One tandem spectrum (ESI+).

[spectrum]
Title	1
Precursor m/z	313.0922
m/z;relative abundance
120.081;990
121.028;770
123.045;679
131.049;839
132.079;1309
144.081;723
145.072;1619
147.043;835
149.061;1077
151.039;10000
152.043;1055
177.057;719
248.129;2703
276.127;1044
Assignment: Fragment formulas: 151.039 C8H7O3+, 131.049 C9H7O+, 121.028 C7H5O2+. Tentative composition C14H17O8+. Observed at 74 s.

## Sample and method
Source given for the study: food metagenome
MS platform: maXis
Method: dilution 1x
Extract: ethanol
Title: GFOP - Food - Plate16 fruit/veg
